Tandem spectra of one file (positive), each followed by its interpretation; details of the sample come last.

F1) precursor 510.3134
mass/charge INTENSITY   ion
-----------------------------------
184.072     999         C5H15NO4P+
104.106     724         C5H14NO+
510.313     210         C24H49NO8P+ (precursor)
492.304     83          C24H47NO7P+ (H2O lost)
198.087     68          C6H17NO4P+
258.108     41          C8H21NO6P+
124.999     20
327.249     15
Identity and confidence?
Tentatively the lipid LPC 16:1;O (C24H48NO8P, [M+H]+). tR 1108 s.

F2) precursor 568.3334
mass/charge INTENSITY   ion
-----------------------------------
184.072     999         C5H15NO4P+
509.260     605
146.981     397
568.333     268         C30H51NO7P+ (precursor)
104.106     210         C5H14NO+
363.287     141         C23H39O3+
385.269     103         C18H42O6P+
550.325     49          C30H49NO6P+ (H2O lost)
512.293     34
Which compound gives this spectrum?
Tentatively the lipid LPC 22:6 (C30H50NO7P, [M+H]+). A better scan would help confirm this. tR 1048 s.

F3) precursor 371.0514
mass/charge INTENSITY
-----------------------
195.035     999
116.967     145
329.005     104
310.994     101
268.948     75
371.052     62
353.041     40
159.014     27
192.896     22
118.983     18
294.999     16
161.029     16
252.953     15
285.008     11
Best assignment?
Reads as metal adduct ion. tR 999 s.

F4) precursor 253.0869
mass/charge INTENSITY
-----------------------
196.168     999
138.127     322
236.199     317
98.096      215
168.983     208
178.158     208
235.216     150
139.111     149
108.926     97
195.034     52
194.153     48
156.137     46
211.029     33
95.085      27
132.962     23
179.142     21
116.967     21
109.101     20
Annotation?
Low-mass fragments fit 139.111 C9H15O+. tR 1018 s.

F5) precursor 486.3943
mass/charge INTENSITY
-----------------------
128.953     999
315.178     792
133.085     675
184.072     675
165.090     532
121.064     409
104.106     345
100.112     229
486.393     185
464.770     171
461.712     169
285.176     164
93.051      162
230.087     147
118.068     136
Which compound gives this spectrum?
Low-mass fragments fit 133.085 C6H13O3+, 121.064 C8H9O+, 104.106 C5H14NO+. tR 1018 s.

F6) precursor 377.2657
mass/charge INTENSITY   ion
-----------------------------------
377.266     999         C23H37O4+ (precursor)
285.219     570         C20H29O+ (C3H8O3 lost)
267.209     297         C20H27+
201.162     140         C15H21+
303.230     127         C20H31O2+ (C3H6O2 lost)
243.209     85          C18H27+
187.147     85          C14H19+
173.131     77          C13H17+
257.225     74          C19H29+
175.147     69          C13H19+
161.131     64          C12H17+
359.256     59          C23H35O3+ (H2O lost)
159.116     57          C12H15+
121.100     50          C9H13+
135.116     46          C10H15+
147.116     45          C11H15+
257.188     45          C18H25O+
145.100     41          C11H13+
Best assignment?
Likely the lipid MG 20:5 (C23H36O4, [M+H]+). tR 1083 s.

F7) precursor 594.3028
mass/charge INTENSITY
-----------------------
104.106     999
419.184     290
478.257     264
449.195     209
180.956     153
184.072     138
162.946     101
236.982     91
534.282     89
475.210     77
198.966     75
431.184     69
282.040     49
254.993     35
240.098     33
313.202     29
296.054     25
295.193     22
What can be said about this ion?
Low-mass fragments fit 104.106 C5H14NO+. Formula candidates: C29H49NNaO8S+, score 0.10. tR 1050 s.

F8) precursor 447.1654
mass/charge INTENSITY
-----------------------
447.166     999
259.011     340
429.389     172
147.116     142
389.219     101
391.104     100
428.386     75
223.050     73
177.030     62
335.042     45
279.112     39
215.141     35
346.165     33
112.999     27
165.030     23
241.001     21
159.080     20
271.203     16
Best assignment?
Mass differences fit C4H8 to 391.104. Low-mass fragments fit 147.116 C11H15+. tR 977 s.

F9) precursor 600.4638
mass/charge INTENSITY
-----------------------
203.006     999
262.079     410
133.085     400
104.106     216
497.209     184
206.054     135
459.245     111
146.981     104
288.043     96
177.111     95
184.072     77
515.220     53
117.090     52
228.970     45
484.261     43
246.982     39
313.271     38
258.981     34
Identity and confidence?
Low-mass fragments fit 133.085 C6H13O3+, 117.090 C6H13O2+, 104.106 C5H14NO+. tR 1057 s.

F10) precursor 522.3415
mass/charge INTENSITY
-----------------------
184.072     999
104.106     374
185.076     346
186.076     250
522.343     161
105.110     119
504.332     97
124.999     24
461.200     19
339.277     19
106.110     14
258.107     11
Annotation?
Tentatively the lipid LPC 18:2 (C26H50NO7P, [M+H]+). What was isolated is the M+2 isotope of that ion. tR 1025 s.

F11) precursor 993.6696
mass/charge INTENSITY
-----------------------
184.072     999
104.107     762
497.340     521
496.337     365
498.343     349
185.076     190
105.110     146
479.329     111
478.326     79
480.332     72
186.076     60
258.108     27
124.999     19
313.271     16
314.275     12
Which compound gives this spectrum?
Tentative composition C48H101N2O14P2+. What was isolated is the M+2 isotope of that ion. tR 1101 s.

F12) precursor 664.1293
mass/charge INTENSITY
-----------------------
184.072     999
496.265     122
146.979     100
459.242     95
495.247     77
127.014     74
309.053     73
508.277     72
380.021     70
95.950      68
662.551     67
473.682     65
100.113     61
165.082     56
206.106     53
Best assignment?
Formula candidates: C33H25F3N3O7S+, score 0.22. tR 1080 s.

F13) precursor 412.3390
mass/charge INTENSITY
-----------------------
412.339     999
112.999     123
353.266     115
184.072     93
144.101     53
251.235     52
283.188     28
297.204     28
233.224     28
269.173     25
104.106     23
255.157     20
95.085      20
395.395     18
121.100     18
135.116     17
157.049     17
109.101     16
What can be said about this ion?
Mass differences fit C3H9N to 353.266. Low-mass fragments fit 157.049 C7H9O4+, 144.101 C7H14NO2+, 135.116 C10H15+, 121.100 C9H13+, 109.101 C8H13+, 104.106 C5H14NO+, 95.085 C7H11+. tR 1021 s.

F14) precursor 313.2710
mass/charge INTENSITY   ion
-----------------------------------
313.272     999         C19H37O3+ (precursor)
95.085      111         C7H11+
267.209     97
257.246     90          C16H33O2+ (C3H4O lost)
109.101     83          C8H13+
123.116     45          C9H15+
239.235     38          C16H31O+ (C3H6O2 lost)
97.101      36          C7H13+
225.162     36
147.116     30          C11H15+
211.146     27
173.131     26
137.132     20          C10H17+
103.075     16          C5H11O2+
271.166     15
295.203     13
295.281     12
111.116     12          C8H15+
Identity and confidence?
Tentatively the lipid MG 16:0 (C19H38O4, [M+H-H2O]+). tR 1098 s.

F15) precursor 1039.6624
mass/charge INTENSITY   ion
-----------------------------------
184.072     999         C5H15NO4P+
520.336     629
104.106     535         C5H14NO+
502.325     138         C26H49NO6P+
258.108     23
337.271     19
124.999     19
Annotation?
Tentative composition C52H101N2O14P2+. Class: Glycerophospholipids. tR 970 s.

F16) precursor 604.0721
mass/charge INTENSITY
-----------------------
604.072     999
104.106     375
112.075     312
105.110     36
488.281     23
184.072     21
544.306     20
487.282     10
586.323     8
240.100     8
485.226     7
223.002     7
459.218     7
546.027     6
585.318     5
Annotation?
Low-mass fragments fit 112.075 C6H10NO+, 104.106 C5H14NO+. Formula candidates: C22H22NO19+, score 0.58. tR 981 s.

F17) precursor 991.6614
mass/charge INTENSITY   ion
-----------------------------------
496.330     999
599.458     324         C33H63N2O7+
478.337     164
510.346     67
497.083     39
932.611     14
598.819     11
Identity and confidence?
Ion formula C48H101N2O14P2+; adduct and structure open. A better scan would help confirm this. tR 1107 s.

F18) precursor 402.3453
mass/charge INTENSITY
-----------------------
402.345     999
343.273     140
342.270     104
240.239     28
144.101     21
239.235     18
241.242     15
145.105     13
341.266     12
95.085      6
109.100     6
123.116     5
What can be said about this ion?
Mass differences fit C3H9N to 343.273. Low-mass fragments fit 144.101 C7H14NO2+. tR 1088 s.

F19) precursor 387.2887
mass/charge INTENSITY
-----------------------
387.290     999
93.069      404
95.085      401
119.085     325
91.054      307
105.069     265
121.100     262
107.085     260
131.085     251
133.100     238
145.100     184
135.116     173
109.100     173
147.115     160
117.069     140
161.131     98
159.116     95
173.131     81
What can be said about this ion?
Low-mass fragments fit 173.131 C13H17+, 161.131 C12H17+, 159.116 C12H15+, 147.115 C11H15+, 145.100 C11H13+, 135.116 C10H15+, 133.100 C10H13+, 131.085 C10H11+, 121.100 C9H13+, 119.085 C9H11+, 117.069 C9H9+, 109.100 C8H13+, 107.085 C8H11+, 105.069 C8H9+, 95.085 C7H11+, 93.069 C7H9+, 91.054 C7H7+. Formula candidates: C22H43O3S+, score 0.33. tR 1014 s.

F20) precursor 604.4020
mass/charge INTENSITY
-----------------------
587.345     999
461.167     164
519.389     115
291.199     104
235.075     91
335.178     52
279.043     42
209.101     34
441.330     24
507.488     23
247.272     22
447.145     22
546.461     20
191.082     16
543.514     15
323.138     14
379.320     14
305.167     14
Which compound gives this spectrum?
Tentative composition C31H58NO10+. A better scan would help confirm this. Some main peaks are unassigned, so the spectrum may be mixed. tR 1065 s.

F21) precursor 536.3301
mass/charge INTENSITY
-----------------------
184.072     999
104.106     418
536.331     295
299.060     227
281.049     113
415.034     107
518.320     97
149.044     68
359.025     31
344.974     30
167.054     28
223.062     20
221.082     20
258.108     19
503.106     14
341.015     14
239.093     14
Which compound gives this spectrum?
Low-mass fragments fit 149.044 C5H9O5+, 104.106 C5H14NO+. tR 988 s.

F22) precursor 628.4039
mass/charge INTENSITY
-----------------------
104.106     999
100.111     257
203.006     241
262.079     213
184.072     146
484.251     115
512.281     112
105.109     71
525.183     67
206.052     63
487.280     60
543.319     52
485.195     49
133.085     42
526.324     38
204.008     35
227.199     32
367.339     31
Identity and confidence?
Low-mass fragments fit 104.106 C5H14NO+, 100.111 C6H14N+. tR 972 s.

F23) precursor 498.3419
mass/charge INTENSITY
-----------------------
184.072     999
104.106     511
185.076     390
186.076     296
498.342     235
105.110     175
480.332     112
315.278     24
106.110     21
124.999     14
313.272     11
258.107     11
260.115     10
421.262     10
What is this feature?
Tentative composition C24H51NO7P+. What was isolated is the M+2 isotope of that ion. tR 1094 s.

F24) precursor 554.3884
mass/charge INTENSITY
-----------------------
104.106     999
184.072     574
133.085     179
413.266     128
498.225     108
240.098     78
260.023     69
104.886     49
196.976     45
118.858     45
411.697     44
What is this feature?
Low-mass fragments fit 133.085 C6H13O3+, 104.106 C5H14NO+. tR 1041 s.

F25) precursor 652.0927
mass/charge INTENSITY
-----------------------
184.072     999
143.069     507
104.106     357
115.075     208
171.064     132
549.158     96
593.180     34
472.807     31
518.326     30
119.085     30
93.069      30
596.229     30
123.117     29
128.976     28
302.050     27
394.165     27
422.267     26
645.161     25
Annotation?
Low-mass fragments fit 143.069 C7H11O3+, 115.075 C6H11O2+, 104.106 C5H14NO+. tR 1055 s.

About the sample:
Organism or sample type: Mus musculus
Preparation in this study: Modified Folch chloroform-methanol-water extraction; lipid layer in methanol; nanoUPLC HSS T3 column, 90 min gradient; Velos Orbitrap, HCD and CID, positive mode.
Material: lung
Method: LC-MS/MS lipidomics, HSS T3 column, Velos Orbitrap, positive mode
Strain: C57BL/6J
Project: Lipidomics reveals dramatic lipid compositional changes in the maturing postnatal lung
